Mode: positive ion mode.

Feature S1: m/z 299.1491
299.1490:999[precursor] 81.0706:876[C6H9+] 133.1014:849[C10H13+ (loss of C5H10O6)] 55.0552:660[C4H7+] 99.0083:609[C4H3O3+] 91.0548:590[C7H7+] 67.0551:568[C5H7+] 225.1123:505[C12H17O4+ (loss of C3H6O2)] 93.0705:485[C7H9+] 105.0704:480[C8H9+ (loss of C7H14O6)] 57.0344:468[C3H5O+] 161.0965:429[C11H13O+ (loss of C4H10O5)] 79.0549:425[C6H7+] 83.0863:425[C6H11+] 119.0859:343[C9H11+ (loss of C6H12O6)] 165.0184:308 179.1070:287[C11H15O2+ (loss of C4H8O4)] 109.1018:283[C8H13+ (loss of C7H10O6)]
Assignment: Ion C15H23O6+, likely [M+H]+ of C15H22O6; structure open. Collision energy 27.5.

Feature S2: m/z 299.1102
299.1114:999[precursor] 185.0424:719[C6H10NaO5+ (loss of C6H10O2)] 137.0575:173[C6H10NaO2+ (loss of C6H10O5)] 84.0453:38 107.0497:34[C7H7O+ (loss of C5H13NaO6)] 284.0690:32 211.0433:30
Assignment: Ion C12H20NaO7+, likely [M+Na]+ of C12H20O7; structure open. Collision energy 27.5.
Structure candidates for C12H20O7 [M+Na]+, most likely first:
- C=C(CCC)C(=O)OC1OC(CO)C(O)C(O)C1O, p=0.11
- other, p=0.89

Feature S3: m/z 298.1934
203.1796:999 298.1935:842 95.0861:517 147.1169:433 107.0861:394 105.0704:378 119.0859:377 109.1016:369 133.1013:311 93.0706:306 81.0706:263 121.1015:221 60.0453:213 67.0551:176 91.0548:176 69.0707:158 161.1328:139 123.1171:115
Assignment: Low-mass fragments fit 161.1328 C12H17+, 147.1169 C11H15+, 133.1013 C10H13+, 123.1171 C9H15+, 121.1015 C9H13+, 119.0859 C9H11+, 109.1016 C8H13+, 107.0861 C8H11+, 105.0704 C8H9+, 95.0861 C7H11+, 91.0548 C7H7+. Commonly read as 91.0548 (benzyl or tropylium), though other structures fit. Collision energy 27.5.

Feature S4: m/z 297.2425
95.0861:999[C7H11+] 81.0706:997[C6H9+] 297.2428:977[precursor] 57.0708:955[C4H9+] 67.0551:875[C5H7+] 121.1015:648[C9H13+ (loss of C9H20O3)] 237.2213:597[C16H29O+ (loss of C2H4O2)] 93.0705:574[C7H9+] 109.1016:564[C8H13+ (loss of C10H20O3)] 79.0549:562[C6H7+] 219.2108:545[C16H27+ (loss of C2H6O3)] 71.0863:537[C5H11+] 69.0707:455[C5H9+] 55.0552:437[C4H7+] 83.0862:409[C6H11+] 135.1171:391[C10H15+ (loss of C8H18O3)] 107.0860:355[C8H11+ (loss of C10H22O3)] 85.1018:296[C6H13+]
Assignment: Tentatively the lipid FA 18:1;O2 (C18H34O4, [M+H-H2O]+). Collision energy 27.5.

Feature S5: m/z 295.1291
107.0496:999[C7H7O+ (loss of C7H12N2O4)] 84.0451:738[C4H6NO+] 149.0599:368[C9H9O2+ (loss of C5H10N2O3)] 130.0501:347[C5H8NO3+ (loss of C9H11NO2)] 136.0759:310[C8H10NO+ (loss of C6H9NO4)] 166.0866:265[C9H12NO2+ (loss of C5H7NO3)] 79.0550:173[C6H7+] 150.0775:167 131.0494:149[C9H7O+ (loss of C5H12N2O4)] 91.0549:121[C7H7+] 85.0291:113[C4H5O2+] 295.1286:113[precursor] 69.0343:99[C4H5O+] 97.0290:68[C5H5O2+ (loss of C9H14N2O3)] 278.1023:66[C14H16NO5+ (loss of NH3)] 106.0657:64[C7H8N+ (loss of C7H11NO5)] 119.0494:57[C8H7O+ (loss of C6H12N2O4)] 164.9999:53
Assignment: Tentatively NC(CCC(=O)NC(CC(=O)O)c1ccccc1)C(=O)O (C14H18N2O5, [M+H]+). Collision energy 27.5.
Structure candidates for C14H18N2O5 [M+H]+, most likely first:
- NC(CCC(=O)NC(CC(=O)O)c1ccccc1)C(=O)O, p=0.61
- Glutamylphenylalanine, NC(CCC(=O)NC(Cc1ccccc1)C(=O)O)C(=O)O, p=0.08
- other, p=0.31

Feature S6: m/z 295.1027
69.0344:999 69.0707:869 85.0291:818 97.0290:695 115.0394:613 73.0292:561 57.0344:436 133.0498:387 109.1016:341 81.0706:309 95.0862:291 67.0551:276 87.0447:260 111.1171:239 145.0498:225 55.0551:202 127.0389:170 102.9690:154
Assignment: Neutral losses: C6H10O5 to 133.0498, C6H12O6 to 115.0394. Low-mass fragments fit 145.0498 C6H9O4+, 133.0498 C5H9O4+, 127.0389 C6H7O3+, 115.0394 C5H7O3+, 97.0290 C5H5O2+. Collision energy 27.5.

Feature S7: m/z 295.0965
179.0339:999[C9H7O4+ (loss of C9H8)] 65.0394:450[C5H5+] 93.0341:202[C6H5O+] 295.0964:49[precursor]
Assignment: Ion formula probably C18H15O4+. Collision energy 27.5.

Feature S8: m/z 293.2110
81.0706:999[C6H9+] 105.0704:833[C8H9+ (loss of C10H20O3)] 67.0551:801[C5H7+] 91.0549:700[C7H7+] 95.0861:668[C7H11+ (loss of C11H18O3)] 293.2117:646[precursor] 275.2006:644[C18H27O2+ (loss of H2O)] 79.0550:566[C6H7+] 69.0707:541[C5H9+] 81.0342:526[C5H5O+] 133.1014:504[C10H13+ (loss of C8H16O3)] 93.0705:500[C7H9+] 191.0344:430 119.0860:416[C9H11+ (loss of C9H18O3)] 107.0496:339[C7H7O+ (loss of C11H22O2)] 149.0129:336 55.0551:333[C4H7+] 97.0654:318[C6H9O+ (loss of C12H20O2)]
Assignment: Ion C18H29O3+, likely [M+H]+ of C18H28O3; structure open. Collision energy 27.5.

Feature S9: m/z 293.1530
158.0272:999[C6H8NO2S+ (loss of C6H17NO2)] 176.0378:704[C6H10NO3S+ (loss of C6H15NO)] 116.0168:349[C4H6NOS+ (loss of C8H19NO3)] 55.0551:280[C4H7+] 276.1266:214[C12H22NO4S+ (loss of NH3)] 104.0170:199[C3H6NOS+ (loss of C9H19NO3)] 83.0862:198[C6H11+] 55.0187:95[C3H3O+] 159.0840:72[C8H15OS+ (loss of C4H10N2O3)] 58.9958:62[C2H3S+] 86.9905:61[C3H3OS+]
Assignment: Ion C12H25N2O4S+, likely [M+NH4]+ of C12H21NO4S; structure open. Collision energy 27.5.

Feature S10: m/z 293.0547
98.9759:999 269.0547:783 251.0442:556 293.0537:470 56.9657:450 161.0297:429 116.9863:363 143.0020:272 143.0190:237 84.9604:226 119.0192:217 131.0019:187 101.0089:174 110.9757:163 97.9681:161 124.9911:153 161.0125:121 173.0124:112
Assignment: Reads as calcium adduct ion (CaC9H17O8+). Collision energy 27.5.

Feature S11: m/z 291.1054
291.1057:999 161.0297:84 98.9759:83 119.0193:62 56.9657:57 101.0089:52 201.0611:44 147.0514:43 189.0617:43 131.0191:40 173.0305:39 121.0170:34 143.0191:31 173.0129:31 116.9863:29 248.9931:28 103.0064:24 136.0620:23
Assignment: No confident match or formula. Collision energy 27.5.

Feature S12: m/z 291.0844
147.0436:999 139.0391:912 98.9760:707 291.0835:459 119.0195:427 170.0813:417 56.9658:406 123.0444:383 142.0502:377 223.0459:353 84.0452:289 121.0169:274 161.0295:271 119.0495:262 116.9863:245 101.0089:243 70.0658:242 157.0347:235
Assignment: Low-mass fragments fit 170.0813 C8H12NO3+, 142.0502 C6H8NO3+, 139.0391 C7H7O3+, 123.0444 C7H7O2+. Collision energy 27.5.

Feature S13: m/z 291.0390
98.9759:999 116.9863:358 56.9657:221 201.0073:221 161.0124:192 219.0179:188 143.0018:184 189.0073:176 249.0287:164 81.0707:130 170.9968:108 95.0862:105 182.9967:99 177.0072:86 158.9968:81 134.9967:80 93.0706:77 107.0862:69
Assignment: Reads as calcium adduct ion (CaC9H15O8+). Collision energy 27.5.

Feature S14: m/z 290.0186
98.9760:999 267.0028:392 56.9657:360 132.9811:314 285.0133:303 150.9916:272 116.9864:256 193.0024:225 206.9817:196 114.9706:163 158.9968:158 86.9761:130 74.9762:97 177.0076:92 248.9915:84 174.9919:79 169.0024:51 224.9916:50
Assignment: Reads as calcium adduct ion (CaC8H12NO8+). Collision energy 27.5.

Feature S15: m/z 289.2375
127.0393:999 95.0862:398[C7H11+ (loss of C9H22O4)] 81.0705:239[C6H9+] 211.2060:177[C14H27O+ (loss of C2H6O3)] 67.0551:164[C5H7+] 109.1016:147[C8H13+ (loss of C8H20O4)] 69.0707:130[C5H9+] 55.0550:117[C4H7+] 123.1171:101[C9H15+ (loss of C7H18O4)] 193.1957:98[C14H25+ (loss of C2H8O4)] 97.1016:90[C7H13+ (loss of C9H20O4)] 83.0861:87[C6H11+] 93.0703:84[C7H9+ (loss of C9H24O4)] 79.0552:74[C6H7+] 111.1170:69[C8H15+ (loss of C8H18O4)] 119.0857:62[C9H11+ (loss of C7H22O4)] 59.0501:60[C3H7O+] 91.0551:60[C7H7+ (loss of C9H26O4)]
Assignment: Ion C16H33O4+, likely [M+H]+ of C16H32O4; structure open. Collision energy 27.5.

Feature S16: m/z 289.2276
289.2274:999[precursor] 127.0393:335 247.2172:312[C16H27N2+ (loss of C2H2O)] 230.1906:170[C16H24N+ (loss of C2H5NO)] 60.0453:120[C2H6NO+] 107.0862:79[C8H11+ (loss of C10H18N2O)] 81.0708:70[C6H9+] 93.0706:66[C7H9+ (loss of C11H20N2O)] 109.1016:60[C8H13+ (loss of C10H16N2O)] 105.0704:59[C8H9+ (loss of C10H20N2O)] 70.0660:58[C4H8N+] 95.0860:58[C7H11+ (loss of C11H18N2O)] 69.0707:57[C5H9+] 119.0857:57[C9H11+ (loss of C9H18N2O)] 133.1010:55[C10H13+ (loss of C8H16N2O)] 174.1281:53[C12H16N+ (loss of C6H13NO)] 121.1015:51[C9H13+ (loss of C9H16N2O)] 111.0918:49[C6H11N2+ (loss of C12H18O)]
Assignment: Ion formula probably C18H29N2O+. Collision energy 27.5.

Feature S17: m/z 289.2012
95.0862:999[C7H11+ (loss of C8H18O5)] 81.0706:887[C6H9+] 67.0551:605[C5H7+] 161.1327:426[C12H17+ (loss of C3H12O5)] 69.0707:300[C5H9+] 79.0550:299[C6H7+] 119.0860:299[C9H11+ (loss of C6H18O5)] 289.2026:296[precursor] 55.0552:278[C4H7+] 91.0549:273[C7H7+ (loss of C8H22O5)] 93.0705:272[C7H9+ (loss of C8H20O5)] 164.0709:271 271.1902:252[C15H27O4+ (loss of H2O)] 105.0704:251[C8H9+ (loss of C7H20O5)] 57.0344:245[C3H5O+] 136.0759:236 133.1013:227[C10H13+ (loss of C5H16O5)] 97.0655:224[C6H9O+ (loss of C9H20O4)]
Assignment: Ion C15H29O5+, likely [M+H]+ of C15H28O5; structure open. Collision energy 27.5.

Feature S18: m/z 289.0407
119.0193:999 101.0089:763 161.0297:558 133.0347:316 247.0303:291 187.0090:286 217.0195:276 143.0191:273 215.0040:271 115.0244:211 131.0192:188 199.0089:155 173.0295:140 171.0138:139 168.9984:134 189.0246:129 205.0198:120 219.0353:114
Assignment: Neutral losses: C2H2O to 247.0303. Collision energy 27.5.

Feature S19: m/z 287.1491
167.0705:999[C9H11O3+ (loss of C5H12O3)] 107.0497:564[C7H7O+ (loss of C7H16O5)] 163.0756:368 195.1018:258[C11H15O3+ (loss of C3H8O3)] 213.1124:256[C11H17O4+ (loss of C3H6O2)] 135.0806:147[C9H11O+ (loss of C5H12O5)] 79.0549:100[C6H7+] 103.0548:74[C8H7+ (loss of C6H16O6)] 177.0672:65 105.0702:64[C8H9+ (loss of C6H14O6)] 91.0549:50[C7H7+ (loss of C7H16O6)] 211.0964:49[C11H15O4+ (loss of C3H8O2)] 86.0972:42 123.0442:42[C7H7O2+ (loss of C7H16O4)]
Assignment: Tentatively COc1cc(CCCO)cc(OC)c1OC(CO)CO or a related isomer (C14H22O6, [M+H]+). Collision energy 27.5.
Structure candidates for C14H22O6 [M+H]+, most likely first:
- COc1cc(CCCO)cc(OC)c1OC(CO)CO, p=0.37
- other, p=0.63

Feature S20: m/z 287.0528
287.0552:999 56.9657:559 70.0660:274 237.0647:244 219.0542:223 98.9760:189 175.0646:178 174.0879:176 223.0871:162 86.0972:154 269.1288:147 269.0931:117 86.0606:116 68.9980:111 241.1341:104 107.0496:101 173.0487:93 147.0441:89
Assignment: Low-mass fragments fit 107.0496 C7H7O+, 86.0606 C4H8NO+. Collision energy 27.5.

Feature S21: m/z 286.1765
70.0660:999[C4H8N+] 112.0761:924[C6H10NO+ (loss of C7H14N2O3)] 110.0717:922[C5H8N3+ (loss of C8H16O4)] 286.1762:621[precursor] 140.0707:534[C7H10NO2+ (loss of C6H14N2O2)] 163.1231:454[C10H15N2+ (loss of C3H9NO4)] 124.0397:275[C6H6NO2+ (loss of C7H18N2O2)] 254.1502:191[C12H20N3O3+ (loss of CH4O)] 95.0610:158[C5H7N2+ (loss of C8H17NO4)] 156.0769:122[C6H10N3O2+ (loss of C7H14O2)] 83.0611:116[C4H7N2+] 208.1445:96[C11H18N3O+ (loss of C2H6O3)] 81.0706:84[C6H9+] 93.0453:80[C5H5N2+ (loss of C8H19NO4)] 236.1393:77[C12H18N3O2+ (loss of CH6O2)] 240.1710:68[C12H22N3O2+ (loss of CH2O2)] 190.1340:65[C11H16N3+ (loss of C2H8O4)] 71.0499:56[C4H7O+]
Assignment: Ion formula probably C13H24N3O4+. Collision energy 27.5.

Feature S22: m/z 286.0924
124.0396:999[C6H6NO2+ (loss of C6H10O5)] 123.0444:226[C7H7O2+ (loss of C5H9NO5)] 70.0660:183[C4H8N+] 112.0761:137[C6H10NO+ (loss of C6H6O6)] 165.0549:81[C9H9O3+ (loss of C3H7NO4)] 286.0935:71[precursor] 85.0292:66[C4H5O2+] 140.0708:63[C7H10NO2+ (loss of C5H6O5)] 122.0274:49 95.0500:46[C6H7O+ (loss of C6H9NO6)]
Assignment: Ion C12H16NO7+, likely [M+H]+ of C12H15NO7; structure open. Collision energy 27.5.
Structure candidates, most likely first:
- O=CC(O)C(O)C(O)C(O)COC(=O)c1ccncc1 as [M+H]+, p=0.08
- N-Glucosylnicotinate, O=C(O)c1ccc[n+](C2OC(CO)C(O)C(O)C2O)c1 as [M]+, p=0.07
- O=C(OC1OC(CO)C(O)C(O)C1O)c1cccnc1 as [M+H]+ (in silico), p=0.04
- other, p=0.81

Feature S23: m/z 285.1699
81.0343:999[C5H5O+] 193.1225:881[C12H17O2+ (loss of C3H8O3)] 85.0291:714[C4H5O2+] 285.1696:623[precursor] 211.1332:504[C12H19O3+ (loss of C3H6O2)] 91.0549:502[C7H7+ (loss of C8H18O5)] 67.0551:491[C5H7+] 57.0344:487[C3H5O+] 81.0706:454[C6H9+] 79.0550:440[C6H7+] 95.0497:435[C6H7O+ (loss of C9H18O4)] 105.0704:373[C8H9+ (loss of C7H16O5)] 83.0862:351[C6H11+] 93.0706:304[C7H9+ (loss of C8H16O5)] 119.0858:284[C9H11+ (loss of C6H14O5)] 147.1169:276[C11H15+ (loss of C4H10O5)] 55.0552:271[C4H7+] 175.1120:236[C12H15O+ (loss of C3H10O4)]
Assignment: Ion C15H25O5+, likely [M+H]+ of C15H24O5; structure open. Likely class: Fatty Acyls. Collision energy 27.5.
Structure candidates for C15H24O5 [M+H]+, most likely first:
- O=C(CCCCCCCc1ccco1)OCC(O)CO (in silico), p=0.11
- CCC=CCC1C(=O)CCC1CC(=O)OCC(O)CO, p=0.10
- other, p=0.79

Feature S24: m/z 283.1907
97.0654:999[C6H9O+ (loss of C10H18O3)] 55.0188:768[C3H3O+] 93.0705:392[C7H9+ (loss of C9H18O4)] 79.0550:308[C6H7+] 107.0859:281[C8H11+ (loss of C8H16O4)] 81.0706:269[C6H9+] 67.0551:268[C5H7+] 91.0548:257[C7H7+ (loss of C9H20O4)] 81.0343:249[C5H5O+] 223.1697:213[C14H23O2+ (loss of C2H4O2)] 69.0708:202[C5H9+] 163.0392:183 95.0862:170[C7H11+ (loss of C9H16O4)] 135.0806:151[C9H11O+ (loss of C7H16O3)] 247.1689:147[C16H23O2+ (loss of 2 H2O)] 267.0907:144 83.0499:131[C5H7O+] 55.0552:125[C4H7+]
Assignment: Ion C16H27O4+, likely [M+H]+ of C16H26O4; structure open. Collision energy 27.5.

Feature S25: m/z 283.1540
227.1279:999[C12H19O4+ (loss of C3H4O)] 163.1119:688[C11H15O+ (loss of C4H8O4)] 135.1170:535[C10H15+ (loss of C5H8O5)] 93.0705:428[C7H9+ (loss of C8H14O5)] 95.0861:406[C7H11+ (loss of C8H12O5)] 79.0549:312[C6H7+] 107.0860:307[C8H11+ (loss of C7H12O5)] 145.1013:271[C11H13+ (loss of C4H10O5)] 81.0706:244[C6H9+] 283.1543:244[precursor] 67.0551:218[C5H7+] 55.0552:157[C4H7+] 121.1014:153[C9H13+ (loss of C6H10O5)] 181.1225:138[C11H17O2+ (loss of C4H6O3)] 91.0549:125[C7H7+ (loss of C8H16O5)] 57.0344:121[C3H5O+] 119.0858:115[C9H11+ (loss of C6H12O5)] 107.0497:114[C7H7O+ (loss of C8H16O4)]
Assignment: Ion C15H23O5+, likely [M+H]+ of C15H22O5; structure open. Collision energy 27.5.

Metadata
Source given for the study: Rhynchosia volubilis
Acquired on: Q Exactive
Data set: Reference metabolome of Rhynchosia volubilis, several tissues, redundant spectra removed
